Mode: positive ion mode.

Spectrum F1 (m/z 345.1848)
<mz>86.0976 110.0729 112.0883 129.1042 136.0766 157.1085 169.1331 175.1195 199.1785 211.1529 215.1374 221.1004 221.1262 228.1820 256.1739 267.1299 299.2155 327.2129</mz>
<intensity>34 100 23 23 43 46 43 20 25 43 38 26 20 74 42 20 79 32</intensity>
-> Low-mass fragments fit 136.0766 C8H10NO+, 86.0976 C5H12N+. Often a marker: 136.0766 (tyrosine immonium), 86.0976 (leucine or isoleucine immonium); isomers are possible. No formula scored well. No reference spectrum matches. Elutes at 160 s.

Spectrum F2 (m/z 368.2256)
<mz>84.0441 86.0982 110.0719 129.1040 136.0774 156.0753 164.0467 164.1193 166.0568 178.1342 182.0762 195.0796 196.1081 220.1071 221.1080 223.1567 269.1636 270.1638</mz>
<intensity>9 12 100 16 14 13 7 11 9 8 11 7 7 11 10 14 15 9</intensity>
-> Ion formula probably C17H30N5O4+. (p = 0.59). Elutes at 162 s.
Annotated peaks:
- m/z 84.0441 C4H6NO+
- m/z 110.0719 C5H8N3+
- m/z 164.0467 C7H6N3O2+
- m/z 164.1193 C9H14N3+
- m/z 178.1342 C10H16N3+ loss of C7H14N2O4
- m/z 196.1081 C9H14N3O2+ loss of C8H16N2O2
- m/z 220.1071 C11H14N3O2+ loss of C6H16N2O2
- m/z 221.1080 C15H13N2+ loss of C2H17N3O4
- m/z 223.1567 C11H19N4O+ loss of C6H11NO3
Ranked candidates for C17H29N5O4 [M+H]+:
- 0.08 CCC(C)C(NC(=O)C(N)Cc1cnc[nH]1)C(=O)NC(C(=O)O)C(C)C
- 0.07 CC(C)CC(N)C(=O)NC(Cc1cnc[nH]1)C(=O)NC(C(=O)O)C(C)C
- 0.05 CC(C)CC(NC(=O)C(N)Cc1cnc[nH]1)C(=O)NC(C(=O)O)C(C)C
- 0.80 other

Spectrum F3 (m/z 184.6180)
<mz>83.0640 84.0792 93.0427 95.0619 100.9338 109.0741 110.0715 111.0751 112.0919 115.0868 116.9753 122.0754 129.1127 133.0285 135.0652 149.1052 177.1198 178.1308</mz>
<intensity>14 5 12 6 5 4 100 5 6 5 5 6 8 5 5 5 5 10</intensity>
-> No formula scored well. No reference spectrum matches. Elutes at 163 s.

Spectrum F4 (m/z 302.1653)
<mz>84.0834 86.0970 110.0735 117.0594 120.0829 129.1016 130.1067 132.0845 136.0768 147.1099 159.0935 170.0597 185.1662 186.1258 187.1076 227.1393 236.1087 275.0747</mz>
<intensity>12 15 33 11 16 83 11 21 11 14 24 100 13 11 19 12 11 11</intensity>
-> Low-mass fragments fit 136.0768 C8H10NO+, 86.0970 C5H12N+. Candidate ion formulas, none certain: C17H21FN3O+ 0.09. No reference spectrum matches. Elutes at 163 s.

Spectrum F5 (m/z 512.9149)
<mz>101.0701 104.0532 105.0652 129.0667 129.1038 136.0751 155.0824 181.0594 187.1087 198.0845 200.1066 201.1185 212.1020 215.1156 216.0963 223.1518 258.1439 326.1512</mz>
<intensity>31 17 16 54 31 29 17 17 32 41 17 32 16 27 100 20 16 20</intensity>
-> Low-mass fragments fit 105.0652 C3H9N2O2+, 101.0701 C4H9N2O+. No formula scored well. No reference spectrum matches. Elutes at 166 s.

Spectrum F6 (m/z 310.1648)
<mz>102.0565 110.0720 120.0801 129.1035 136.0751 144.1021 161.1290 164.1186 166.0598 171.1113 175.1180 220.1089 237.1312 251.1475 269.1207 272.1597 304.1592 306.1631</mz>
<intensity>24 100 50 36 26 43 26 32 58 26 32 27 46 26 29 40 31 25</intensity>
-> Low-mass fragments fit 129.1035 C6H13N2O+. No formula scored well. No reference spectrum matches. Elutes at 167 s.

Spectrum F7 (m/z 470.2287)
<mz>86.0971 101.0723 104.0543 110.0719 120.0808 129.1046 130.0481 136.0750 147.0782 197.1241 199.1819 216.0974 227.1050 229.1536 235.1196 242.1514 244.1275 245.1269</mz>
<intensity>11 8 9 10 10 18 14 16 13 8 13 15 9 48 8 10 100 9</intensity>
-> Low-mass fragments fit 120.0808 C8H10N+, 86.0971 C5H12N+. No formula scored well. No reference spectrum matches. Elutes at 168 s.

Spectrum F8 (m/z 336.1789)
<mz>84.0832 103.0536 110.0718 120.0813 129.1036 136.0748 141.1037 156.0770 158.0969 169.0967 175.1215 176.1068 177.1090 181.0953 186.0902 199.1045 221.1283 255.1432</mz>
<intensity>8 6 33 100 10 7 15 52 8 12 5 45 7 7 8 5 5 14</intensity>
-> Ion formula probably C18H26NO5+. This scan alone may not settle the call. (p = 0.69). Elutes at 170 s.
Annotated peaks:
- m/z 103.0536 C8H7+
- m/z 120.0813 C8H10N+
- m/z 158.0969 C11H12N+ loss of C7H14O5
- m/z 176.1068 C11H14NO+ loss of C7H12O4

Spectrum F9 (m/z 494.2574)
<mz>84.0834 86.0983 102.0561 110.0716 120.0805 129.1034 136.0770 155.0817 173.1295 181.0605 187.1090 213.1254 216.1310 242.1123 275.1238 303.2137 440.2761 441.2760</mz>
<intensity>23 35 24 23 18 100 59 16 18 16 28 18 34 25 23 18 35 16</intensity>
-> Low-mass fragments fit 136.0770 C8H10NO+, 129.1034 C6H13N2O+, 120.0805 C8H10N+, 102.0561 C4H8NO2+. Often a marker: 136.0770 (tyrosine immonium), 120.0805 (phenylalanine immonium); isomers are possible. No formula scored well. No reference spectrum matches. Elutes at 171 s.

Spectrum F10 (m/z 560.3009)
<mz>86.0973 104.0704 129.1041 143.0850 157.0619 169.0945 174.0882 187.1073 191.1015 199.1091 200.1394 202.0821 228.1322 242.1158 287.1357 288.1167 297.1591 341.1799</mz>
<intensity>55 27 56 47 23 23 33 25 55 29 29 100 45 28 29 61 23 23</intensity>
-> Low-mass fragments fit 104.0704 C4H10NO2+, 86.0973 C5H12N+. Often a marker: 86.0973 (leucine or isoleucine immonium); isomers are possible. No formula scored well. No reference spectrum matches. Elutes at 171 s.

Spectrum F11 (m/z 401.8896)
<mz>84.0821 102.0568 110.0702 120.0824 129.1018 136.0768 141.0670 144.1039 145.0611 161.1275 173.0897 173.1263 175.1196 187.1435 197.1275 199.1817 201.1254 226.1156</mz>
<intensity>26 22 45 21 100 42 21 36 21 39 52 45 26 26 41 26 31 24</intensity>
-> Low-mass fragments fit 136.0768 C8H10NO+. Often a marker: 136.0768 (tyrosine immonium); isomers are possible. No formula scored well. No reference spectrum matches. Elutes at 172 s.

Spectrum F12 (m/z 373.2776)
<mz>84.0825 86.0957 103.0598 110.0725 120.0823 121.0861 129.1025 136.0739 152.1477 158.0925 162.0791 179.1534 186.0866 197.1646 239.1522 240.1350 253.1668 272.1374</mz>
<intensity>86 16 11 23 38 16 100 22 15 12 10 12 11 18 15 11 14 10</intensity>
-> Ion formula probably C18H37N4O4+. This scan alone may not settle the call. (p = 0.74). Elutes at 172 s.
Annotated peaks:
- m/z 86.0957 C5H12N+
- m/z 129.1025 C6H13N2O+
- m/z 158.0925 C6H12N3O2+
- m/z 162.0791 C9H10N2O+•
- m/z 179.1534 C11H19N2+ loss of C7H18N2O4
- m/z 186.0866 C7H12N3O3+ loss of C11H25NO
- m/z 197.1646 C11H21N2O+ loss of C7H16N2O3
- m/z 239.1522 C13H21NO3+•
- m/z 240.1350 C13H20O4+•
- m/z 253.1668 C14H23NO3+•
Ranked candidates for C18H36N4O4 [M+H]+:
- 0.10 Lys-Ile-Ile, CCC(C)C(NC(=O)C(NC(=O)C(N)CCCCN)C(C)CC)C(=O)O
- 0.08 Lys-Leu-Leu, CC(C)CC(NC(=O)C(CC(C)C)NC(=O)C(N)CCCCN)C(=O)O
- 0.07 Ile-Lys-Ile, CCC(C)C(N)C(=O)NC(CCCCN)C(=O)NC(C(=O)O)C(C)CC
- 0.05 Lys-Ile-Leu, CCC(C)C(NC(=O)C(N)CCCCN)C(=O)NC(CC(C)C)C(=O)O
- 0.70 other

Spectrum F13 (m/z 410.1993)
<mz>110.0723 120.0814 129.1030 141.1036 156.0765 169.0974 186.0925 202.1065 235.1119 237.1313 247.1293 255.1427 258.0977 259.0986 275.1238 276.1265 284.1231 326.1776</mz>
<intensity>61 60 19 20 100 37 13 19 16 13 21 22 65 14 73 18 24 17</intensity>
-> Low-mass fragments fit 156.0765 C6H10N3O2+, 141.1036 C7H13N2O+, 129.1030 C6H13N2O+, 120.0814 C8H10N+. Often a marker: 120.0814 (phenylalanine immonium); isomers are possible. No formula scored well. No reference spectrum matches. Elutes at 173 s.

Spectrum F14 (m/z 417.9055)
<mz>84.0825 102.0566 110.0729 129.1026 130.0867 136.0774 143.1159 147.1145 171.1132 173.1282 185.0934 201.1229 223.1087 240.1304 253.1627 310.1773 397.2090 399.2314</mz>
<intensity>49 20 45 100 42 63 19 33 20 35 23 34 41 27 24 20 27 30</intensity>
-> No formula scored well. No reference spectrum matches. Elutes at 173 s.

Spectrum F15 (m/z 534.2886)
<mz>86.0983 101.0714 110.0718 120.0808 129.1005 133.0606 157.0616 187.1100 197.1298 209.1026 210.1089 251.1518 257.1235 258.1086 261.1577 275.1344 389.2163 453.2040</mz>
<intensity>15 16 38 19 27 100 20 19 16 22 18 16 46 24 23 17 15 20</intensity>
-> Low-mass fragments fit 120.0808 C8H10N+, 101.0714 C4H9N2O+. Often a marker: 120.0808 (phenylalanine immonium); isomers are possible. No formula scored well. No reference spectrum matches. Elutes at 175 s.

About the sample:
Sample origin: Mus musculus
MS platform: maXis 4G
Study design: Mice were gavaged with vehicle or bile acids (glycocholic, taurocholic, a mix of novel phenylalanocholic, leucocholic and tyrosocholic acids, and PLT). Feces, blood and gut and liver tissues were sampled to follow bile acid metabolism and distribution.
Treatment: glycocholic acid gavage
Extract: methanol-water (7:3)
Material: stomach
Project: Bile acids gavage experiment
Tags: bile acids, mice
